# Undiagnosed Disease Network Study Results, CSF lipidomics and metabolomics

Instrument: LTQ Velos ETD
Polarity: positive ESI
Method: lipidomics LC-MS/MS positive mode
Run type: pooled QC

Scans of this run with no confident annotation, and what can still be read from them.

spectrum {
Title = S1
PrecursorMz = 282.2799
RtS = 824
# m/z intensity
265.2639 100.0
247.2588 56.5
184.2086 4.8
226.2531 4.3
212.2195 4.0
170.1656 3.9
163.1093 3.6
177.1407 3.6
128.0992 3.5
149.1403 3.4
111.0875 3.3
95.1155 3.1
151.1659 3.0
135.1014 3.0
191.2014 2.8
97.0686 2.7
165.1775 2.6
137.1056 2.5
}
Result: Ion formula probably C18H36NO+. Some main peaks are unassigned, so the spectrum may be mixed.

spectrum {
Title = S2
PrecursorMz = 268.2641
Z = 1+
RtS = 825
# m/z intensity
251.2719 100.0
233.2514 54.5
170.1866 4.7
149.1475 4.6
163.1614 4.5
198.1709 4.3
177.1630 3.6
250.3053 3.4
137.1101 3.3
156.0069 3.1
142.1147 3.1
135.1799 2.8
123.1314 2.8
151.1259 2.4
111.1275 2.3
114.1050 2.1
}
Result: The ion is C17H34NO+. This scan alone may not settle the call. Some main peaks are unassigned, so the spectrum may be mixed.

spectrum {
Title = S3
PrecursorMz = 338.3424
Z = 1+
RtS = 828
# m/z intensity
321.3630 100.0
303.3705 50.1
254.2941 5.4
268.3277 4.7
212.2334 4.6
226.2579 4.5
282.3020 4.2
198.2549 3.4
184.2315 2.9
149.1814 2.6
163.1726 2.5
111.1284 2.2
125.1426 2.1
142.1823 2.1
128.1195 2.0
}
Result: The ion is C22H44NO+. This scan alone may not settle the call. Some main peaks are unassigned, so the spectrum may be mixed.

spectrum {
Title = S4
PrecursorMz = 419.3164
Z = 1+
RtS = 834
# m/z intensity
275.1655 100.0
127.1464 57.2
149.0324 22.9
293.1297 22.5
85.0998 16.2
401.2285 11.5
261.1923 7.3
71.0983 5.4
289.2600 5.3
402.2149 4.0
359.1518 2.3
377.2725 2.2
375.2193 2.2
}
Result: Likely formula C26H42O4 ([M+H]+, ion C26H43O4+).

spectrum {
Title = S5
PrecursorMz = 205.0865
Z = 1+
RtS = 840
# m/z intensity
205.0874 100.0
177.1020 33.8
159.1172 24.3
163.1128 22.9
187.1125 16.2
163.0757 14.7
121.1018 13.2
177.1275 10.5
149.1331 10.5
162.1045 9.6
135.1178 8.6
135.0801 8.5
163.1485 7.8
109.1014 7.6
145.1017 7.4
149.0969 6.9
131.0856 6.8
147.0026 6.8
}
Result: The ion is C12H13O3+. This scan alone may not settle the call.

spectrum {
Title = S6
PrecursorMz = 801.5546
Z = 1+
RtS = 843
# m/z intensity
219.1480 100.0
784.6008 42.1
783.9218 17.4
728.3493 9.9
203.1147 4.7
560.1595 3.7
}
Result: Tentatively Irganox 3114, CC(C)(C)c1cc(Cn2c(=O)n(Cc3cc(C(C)(C)C)c(O)c(C(C)(C)C)c3)c(=O)n(Cc3cc(C(C)(C)C)c(O)c(C(C)(C)C)c3)c2=O)cc(C(C)(C)C)c1O (C48H69N3O6, [M+NH4]+). This scan alone may not settle the call. Estimated probability 0.53.
Fragment ions: 203.1147 C7H15N4O3+
Structure candidates for C48H69N3O6 [M+NH4]+, most likely first: Irganox 3114, CC(C)(C)c1cc(Cn2c(=O)n(Cc3cc(C(C)(C)C)c(O)c(C(C)(C)C)c3)c(=O)n(Cc3cc(C(C)(C)C)c(O)c(C(C)(C)C)c3)c2=O)cc(C(C)(C)C)c1O: 0.53 | other: 0.47

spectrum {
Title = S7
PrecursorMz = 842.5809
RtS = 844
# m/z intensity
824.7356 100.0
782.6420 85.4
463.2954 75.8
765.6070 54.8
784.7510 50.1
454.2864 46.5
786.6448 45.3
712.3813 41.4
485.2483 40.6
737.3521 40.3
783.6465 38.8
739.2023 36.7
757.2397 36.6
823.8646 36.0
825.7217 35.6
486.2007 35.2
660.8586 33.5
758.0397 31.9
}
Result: Ion formula probably C50H76N5O6+. Another ion of the same compound would help confirm this.

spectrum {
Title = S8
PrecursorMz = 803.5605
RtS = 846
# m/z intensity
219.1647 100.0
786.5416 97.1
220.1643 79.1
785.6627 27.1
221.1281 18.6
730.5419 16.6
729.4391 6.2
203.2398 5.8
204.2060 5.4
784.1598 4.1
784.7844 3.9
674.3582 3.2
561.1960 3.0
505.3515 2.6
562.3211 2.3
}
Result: Ion formula probably C48H73N4O6+. What was isolated is the M+2 isotope of that ion.

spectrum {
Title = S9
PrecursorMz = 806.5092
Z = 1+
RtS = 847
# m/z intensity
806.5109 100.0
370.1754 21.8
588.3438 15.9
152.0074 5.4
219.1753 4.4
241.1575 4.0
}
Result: Tentatively CC(C)Cc1cc(Cn2c(=O)n(Cc3cc(CC(C)C)c(O)c(C(C)(C)C)c3)c(=O)n(Cc3cc(CC(C)C)c(O)c(C(C)(C)C)c3)c2=O)cc(C(C)(C)C)c1O or a related isomer (C48H69N3O6, [M+Na]+). Estimated probability 0.51.
Fragment ions: 806.5109 C48H69N3NaO6+ (precursor) | 370.1754 C18H25N3NaO4+ | 241.1575 C15H22NaO+ | 219.1753 C15H23O+ | 152.0074 C3H3N3NaO3+
Structure candidates for C48H69N3O6 [M+Na]+, most likely first: Irganox 3114, CC(C)(C)c1cc(Cn2c(=O)n(Cc3cc(C(C)(C)C)c(O)c(C(C)(C)C)c3)c(=O)n(Cc3cc(C(C)(C)C)c(O)c(C(C)(C)C)c3)c2=O)cc(C(C)(C)C)c1O: 0.30 | CC(C)Cc1cc(Cn2c(=O)n(Cc3cc(CC(C)C)c(O)c(C(C)(C)C)c3)c(=O)n(Cc3cc(CC(C)C)c(O)c(C(C)(C)C)c3)c2=O)cc(C(C)(C)C)c1O: 0.03 | other: 0.67

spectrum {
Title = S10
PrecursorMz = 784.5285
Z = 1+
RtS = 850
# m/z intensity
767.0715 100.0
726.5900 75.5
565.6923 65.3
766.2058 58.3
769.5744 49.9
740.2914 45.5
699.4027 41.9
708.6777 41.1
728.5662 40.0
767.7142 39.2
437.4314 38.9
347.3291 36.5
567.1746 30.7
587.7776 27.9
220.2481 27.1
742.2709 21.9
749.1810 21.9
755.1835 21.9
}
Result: Ion formula probably C48H70N3O6+. Another ion of the same compound would help confirm this. Some main peaks are unassigned, so the spectrum may be mixed.

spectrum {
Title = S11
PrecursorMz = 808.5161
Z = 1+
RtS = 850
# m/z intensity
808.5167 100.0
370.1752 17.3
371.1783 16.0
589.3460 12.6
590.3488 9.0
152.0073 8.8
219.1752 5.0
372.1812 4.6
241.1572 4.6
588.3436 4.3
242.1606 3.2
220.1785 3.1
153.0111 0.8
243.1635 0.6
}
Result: Ion formula probably C48H69N3NaO6+. What was isolated is the M+2 isotope of that ion. Estimated probability 0.52.

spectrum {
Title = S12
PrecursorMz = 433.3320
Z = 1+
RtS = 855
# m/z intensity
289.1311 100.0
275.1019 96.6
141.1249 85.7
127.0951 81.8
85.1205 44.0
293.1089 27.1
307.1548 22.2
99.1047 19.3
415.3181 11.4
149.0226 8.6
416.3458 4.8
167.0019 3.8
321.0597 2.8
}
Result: Ion formula probably C27H45O4+. This scan alone may not settle the call. Some main peaks are unassigned, so the spectrum may be mixed.

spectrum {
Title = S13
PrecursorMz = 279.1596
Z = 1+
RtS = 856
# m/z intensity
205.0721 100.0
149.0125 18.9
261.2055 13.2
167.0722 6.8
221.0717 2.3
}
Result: The ion is C16H23O4+. This scan alone may not settle the call. Some main peaks are unassigned, so the spectrum may be mixed.

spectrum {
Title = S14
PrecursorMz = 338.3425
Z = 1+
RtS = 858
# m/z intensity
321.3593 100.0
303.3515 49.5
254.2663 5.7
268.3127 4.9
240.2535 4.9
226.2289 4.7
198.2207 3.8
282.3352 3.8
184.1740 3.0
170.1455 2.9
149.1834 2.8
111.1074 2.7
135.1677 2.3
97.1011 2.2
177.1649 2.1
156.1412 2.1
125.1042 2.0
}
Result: The ion is C22H44NO+. This scan alone may not settle the call. Some main peaks are unassigned, so the spectrum may be mixed.

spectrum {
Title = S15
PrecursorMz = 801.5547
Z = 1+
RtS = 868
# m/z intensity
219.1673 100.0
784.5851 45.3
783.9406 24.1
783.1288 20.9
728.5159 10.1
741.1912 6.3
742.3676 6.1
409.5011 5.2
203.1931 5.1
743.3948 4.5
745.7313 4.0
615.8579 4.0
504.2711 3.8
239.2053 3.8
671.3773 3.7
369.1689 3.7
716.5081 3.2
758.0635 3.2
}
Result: Ion formula probably C48H73N4O6+. Another ion of the same compound would help confirm this. Some main peaks are unassigned, so the spectrum may be mixed.
